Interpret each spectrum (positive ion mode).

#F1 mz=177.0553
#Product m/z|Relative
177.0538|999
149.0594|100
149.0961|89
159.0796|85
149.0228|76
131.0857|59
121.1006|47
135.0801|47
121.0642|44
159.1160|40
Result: Losses from the precursor: CO to 149.0594, C2H4 to 149.0228. Fragments with one fitting formula: 121.0642 C8H9O+. It comes off at 15.2 min.

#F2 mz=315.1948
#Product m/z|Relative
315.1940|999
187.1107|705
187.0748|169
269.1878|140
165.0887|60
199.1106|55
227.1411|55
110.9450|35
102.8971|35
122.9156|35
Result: [M+H]+ of C20H26O3; best candidate, uncertain: CC(C)c1ccc2c(c1)C(=O)CC1C(C)(C(=O)O)CCCC21C. Class: Prenol lipids. It comes off at 15.6 min.
Ranked candidates for C20H26O3 [M+H]+: 57% CC(C)c1ccc2c(c1)C(=O)CC1C(C)(C(=O)O)CCCC21C; 9% CC(C)c1ccc2c(c1)C(=O)CC1C(C)(OC=O)CCCC21C; 5% CC(C)c1cc2c(cc1O)C1(C)CCCC3(C)C(=O)OC(C2)C31; 4% CC(C)c1ccc2c(c1)C(=O)CC1(C)C(C(=O)O)CCCC21C; 25% something else
Annotated peaks: 187.0748: C12H11O2+; 187.1107: C13H15O+; 199.1106: C14H15O+; 227.1411: C16H19O+ (C4H8O2 lost); 269.1878: C19H25O+ (CH2O2 lost); 315.1940: precursor

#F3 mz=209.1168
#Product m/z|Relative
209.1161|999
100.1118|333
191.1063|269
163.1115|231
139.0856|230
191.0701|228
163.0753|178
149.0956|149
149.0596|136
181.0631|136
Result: Tentative composition C12H17O3+. It comes off at 15.8 min.
Annotated peaks: 149.0596: C9H9O2+ (C3H8O lost); 149.0956: C10H13O+ (C2H4O2 lost); 163.0753: C10H11O2+ (C2H6O lost); 163.1115: C11H15O+ (CH2O2 lost); 191.1063: C12H15O2+ (H2O lost); 209.1161: precursor

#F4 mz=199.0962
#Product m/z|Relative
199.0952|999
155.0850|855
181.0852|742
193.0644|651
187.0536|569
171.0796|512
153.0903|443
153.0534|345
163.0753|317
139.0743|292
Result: Tentative composition C10H15O4+. Another ion of the same compound would help confirm this. It comes off at 15.8 min.

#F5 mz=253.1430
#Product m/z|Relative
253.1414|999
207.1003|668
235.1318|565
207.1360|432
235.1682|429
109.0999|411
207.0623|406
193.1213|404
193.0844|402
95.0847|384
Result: Tentative composition C14H21O4+. It comes off at 16.0 min.
Ranked candidates for C14H20O4 [M+H]+: 11% Marinopyrone C, COc1c(C)c(C=CC(C)CCO)oc(=O)c1C; 89% something else
Annotated peaks: 95.0847: C7H11+; 109.0999: C8H13+; 193.0844: C11H13O3+ (C3H8O lost); 193.1213: C12H17O2+ (C2H4O2 lost); 207.1003: C12H15O3+ (C2H6O lost); 235.1318: C14H19O3+ (H2O lost); 253.1414: precursor

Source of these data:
Source given for the study: environmental samples
Instrument: LTQ Orbitrap Elite
Material: sea spray aerosol on filter
Data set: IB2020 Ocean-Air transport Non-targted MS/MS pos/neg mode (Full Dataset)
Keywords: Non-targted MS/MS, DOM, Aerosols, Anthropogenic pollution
